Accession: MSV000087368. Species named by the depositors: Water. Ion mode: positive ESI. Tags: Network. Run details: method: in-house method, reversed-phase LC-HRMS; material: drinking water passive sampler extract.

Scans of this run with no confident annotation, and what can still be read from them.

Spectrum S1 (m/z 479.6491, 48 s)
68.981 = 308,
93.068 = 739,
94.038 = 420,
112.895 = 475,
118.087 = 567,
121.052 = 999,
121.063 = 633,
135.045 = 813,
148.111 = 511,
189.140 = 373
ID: Likely inorganic or metal-containing ion. A better scan would help confirm this. Confidence 0.78.

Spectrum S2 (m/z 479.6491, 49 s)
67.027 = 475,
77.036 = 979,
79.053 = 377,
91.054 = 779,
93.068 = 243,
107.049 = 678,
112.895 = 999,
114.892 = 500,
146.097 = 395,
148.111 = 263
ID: Likely inorganic or metal-containing ion. A better scan would help confirm this. Confidence 0.78.

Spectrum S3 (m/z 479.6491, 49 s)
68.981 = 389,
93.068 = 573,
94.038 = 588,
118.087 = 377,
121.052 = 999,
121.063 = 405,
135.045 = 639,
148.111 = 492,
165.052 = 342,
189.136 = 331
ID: Likely inorganic or metal-containing ion. A better scan would help confirm this. Confidence 0.78.

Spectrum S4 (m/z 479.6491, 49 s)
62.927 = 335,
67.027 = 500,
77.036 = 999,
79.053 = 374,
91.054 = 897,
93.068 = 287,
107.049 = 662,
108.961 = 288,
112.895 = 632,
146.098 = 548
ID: Likely inorganic or metal-containing ion. A better scan would help confirm this. Confidence 0.78.

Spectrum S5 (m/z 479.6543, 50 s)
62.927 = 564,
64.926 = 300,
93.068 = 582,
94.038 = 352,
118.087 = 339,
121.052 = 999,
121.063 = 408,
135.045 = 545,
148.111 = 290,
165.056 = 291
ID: Likely inorganic or metal-containing ion. A better scan would help confirm this. Confidence 0.78.

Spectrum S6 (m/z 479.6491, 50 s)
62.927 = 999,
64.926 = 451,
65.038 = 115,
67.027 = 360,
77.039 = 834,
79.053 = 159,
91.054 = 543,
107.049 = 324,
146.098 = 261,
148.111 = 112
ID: Likely inorganic or metal-containing ion. A better scan would help confirm this. Confidence 0.78.

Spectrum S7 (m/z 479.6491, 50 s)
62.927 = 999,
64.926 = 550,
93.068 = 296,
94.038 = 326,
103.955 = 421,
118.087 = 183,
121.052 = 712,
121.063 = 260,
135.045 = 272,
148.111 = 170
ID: Likely inorganic or metal-containing ion. A better scan would help confirm this. Confidence 0.78.

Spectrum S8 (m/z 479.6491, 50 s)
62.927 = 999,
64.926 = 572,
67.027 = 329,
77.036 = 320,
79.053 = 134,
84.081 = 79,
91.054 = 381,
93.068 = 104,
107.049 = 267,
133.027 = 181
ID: Likely inorganic or metal-containing ion. A better scan would help confirm this. Confidence 0.78.

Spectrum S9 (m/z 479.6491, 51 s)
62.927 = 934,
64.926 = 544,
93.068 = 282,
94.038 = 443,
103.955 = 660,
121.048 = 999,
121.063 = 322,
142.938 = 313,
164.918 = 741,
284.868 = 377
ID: Likely inorganic or metal-containing ion. A better scan would help confirm this. Confidence 0.78.

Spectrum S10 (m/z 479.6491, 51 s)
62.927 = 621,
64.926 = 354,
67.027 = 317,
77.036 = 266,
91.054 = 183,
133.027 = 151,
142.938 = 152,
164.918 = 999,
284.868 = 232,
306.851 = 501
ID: Likely inorganic or metal-containing ion. A better scan would help confirm this. Confidence 0.78.

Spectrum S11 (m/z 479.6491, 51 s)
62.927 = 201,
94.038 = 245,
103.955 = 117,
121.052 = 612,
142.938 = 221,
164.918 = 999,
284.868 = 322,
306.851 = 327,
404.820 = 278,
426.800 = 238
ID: Likely inorganic or metal-containing ion. Confidence 0.80.

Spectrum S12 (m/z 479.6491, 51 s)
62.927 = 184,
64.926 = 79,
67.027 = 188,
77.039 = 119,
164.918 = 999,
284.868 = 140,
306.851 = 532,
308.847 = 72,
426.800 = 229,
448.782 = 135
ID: Likely inorganic or metal-containing ion. Confidence 0.80.

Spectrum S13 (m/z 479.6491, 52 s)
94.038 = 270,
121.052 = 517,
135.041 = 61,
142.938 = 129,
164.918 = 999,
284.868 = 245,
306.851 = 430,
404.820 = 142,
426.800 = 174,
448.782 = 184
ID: Likely inorganic or metal-containing ion. Confidence 0.80.

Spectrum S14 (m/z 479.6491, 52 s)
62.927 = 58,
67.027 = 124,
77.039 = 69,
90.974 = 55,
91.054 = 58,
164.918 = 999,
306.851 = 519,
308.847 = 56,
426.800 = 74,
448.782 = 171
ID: Likely inorganic or metal-containing ion. Confidence 0.80.

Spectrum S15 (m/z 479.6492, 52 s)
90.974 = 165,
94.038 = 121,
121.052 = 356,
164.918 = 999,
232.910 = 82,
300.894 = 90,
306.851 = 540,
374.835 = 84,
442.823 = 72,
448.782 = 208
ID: Likely inorganic or metal-containing ion. Confidence 0.80.

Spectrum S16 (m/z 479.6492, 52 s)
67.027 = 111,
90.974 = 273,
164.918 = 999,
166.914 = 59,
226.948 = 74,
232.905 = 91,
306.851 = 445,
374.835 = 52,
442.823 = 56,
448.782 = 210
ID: Likely inorganic or metal-containing ion. Confidence 0.80.

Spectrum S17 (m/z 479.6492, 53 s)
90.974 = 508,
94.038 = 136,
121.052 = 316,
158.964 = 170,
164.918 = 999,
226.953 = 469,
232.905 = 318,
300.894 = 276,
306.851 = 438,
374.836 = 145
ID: Likely inorganic or metal-containing ion. Confidence 0.80.

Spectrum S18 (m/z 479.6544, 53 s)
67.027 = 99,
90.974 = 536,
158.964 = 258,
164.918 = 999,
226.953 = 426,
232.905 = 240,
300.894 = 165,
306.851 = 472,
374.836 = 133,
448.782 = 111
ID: Likely inorganic or metal-containing ion. Confidence 0.80.

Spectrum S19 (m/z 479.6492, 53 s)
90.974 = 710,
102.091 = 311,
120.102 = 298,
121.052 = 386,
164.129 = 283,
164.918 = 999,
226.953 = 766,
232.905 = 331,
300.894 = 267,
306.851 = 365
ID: Likely inorganic or metal-containing ion. Confidence 0.80.

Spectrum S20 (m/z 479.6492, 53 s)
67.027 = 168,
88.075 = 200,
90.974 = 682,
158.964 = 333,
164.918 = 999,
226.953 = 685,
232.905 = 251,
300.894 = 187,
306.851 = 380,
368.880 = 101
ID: Likely inorganic or metal-containing ion. Confidence 0.80.

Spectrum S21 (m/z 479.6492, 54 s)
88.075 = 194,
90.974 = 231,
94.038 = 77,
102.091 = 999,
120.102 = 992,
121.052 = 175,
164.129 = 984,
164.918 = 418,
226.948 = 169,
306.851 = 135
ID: Likely inorganic or metal-containing ion. A better scan would help confirm this. Confidence 0.78.

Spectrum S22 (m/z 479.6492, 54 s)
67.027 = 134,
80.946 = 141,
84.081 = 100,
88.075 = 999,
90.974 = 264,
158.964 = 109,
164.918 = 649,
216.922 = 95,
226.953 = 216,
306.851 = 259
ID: Likely inorganic or metal-containing ion. A better scan would help confirm this. Confidence 0.78.

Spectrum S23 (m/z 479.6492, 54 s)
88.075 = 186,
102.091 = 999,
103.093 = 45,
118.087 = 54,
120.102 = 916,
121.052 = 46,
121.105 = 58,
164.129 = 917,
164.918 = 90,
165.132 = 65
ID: Likely inorganic or metal-containing ion. A better scan would help confirm this. Confidence 0.78.

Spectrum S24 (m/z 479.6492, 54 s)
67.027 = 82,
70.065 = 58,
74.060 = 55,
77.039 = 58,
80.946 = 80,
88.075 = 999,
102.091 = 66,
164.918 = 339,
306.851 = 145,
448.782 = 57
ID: Likely inorganic or metal-containing ion. A better scan would help confirm this. Confidence 0.78.

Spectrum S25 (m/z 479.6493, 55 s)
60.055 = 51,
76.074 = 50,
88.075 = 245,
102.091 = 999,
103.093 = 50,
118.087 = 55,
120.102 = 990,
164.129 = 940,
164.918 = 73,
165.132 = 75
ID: Likely inorganic or metal-containing ion. A better scan would help confirm this. Confidence 0.78.

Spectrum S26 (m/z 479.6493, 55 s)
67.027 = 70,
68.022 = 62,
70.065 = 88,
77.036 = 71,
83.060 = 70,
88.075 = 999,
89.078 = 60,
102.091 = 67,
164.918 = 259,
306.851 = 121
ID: Likely inorganic or metal-containing ion. A better scan would help confirm this. Confidence 0.78.

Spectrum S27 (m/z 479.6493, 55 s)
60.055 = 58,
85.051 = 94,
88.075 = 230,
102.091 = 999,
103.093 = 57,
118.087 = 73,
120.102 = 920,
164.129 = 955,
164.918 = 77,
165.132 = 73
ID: Likely inorganic or metal-containing ion. A better scan would help confirm this. Confidence 0.78.

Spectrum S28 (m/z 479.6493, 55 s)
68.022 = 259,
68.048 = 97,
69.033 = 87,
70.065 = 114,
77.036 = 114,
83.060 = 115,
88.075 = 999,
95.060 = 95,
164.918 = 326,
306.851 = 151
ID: Likely inorganic or metal-containing ion. A better scan would help confirm this. Confidence 0.78.

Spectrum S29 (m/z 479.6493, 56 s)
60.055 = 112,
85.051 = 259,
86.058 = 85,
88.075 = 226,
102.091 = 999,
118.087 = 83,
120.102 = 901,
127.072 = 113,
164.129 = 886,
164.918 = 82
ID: Likely inorganic or metal-containing ion. A better scan would help confirm this. Confidence 0.78.

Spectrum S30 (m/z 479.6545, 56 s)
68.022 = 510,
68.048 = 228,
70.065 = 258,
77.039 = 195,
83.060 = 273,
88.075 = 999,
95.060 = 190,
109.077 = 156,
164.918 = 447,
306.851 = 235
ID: Likely inorganic or metal-containing ion. A better scan would help confirm this. Confidence 0.78.
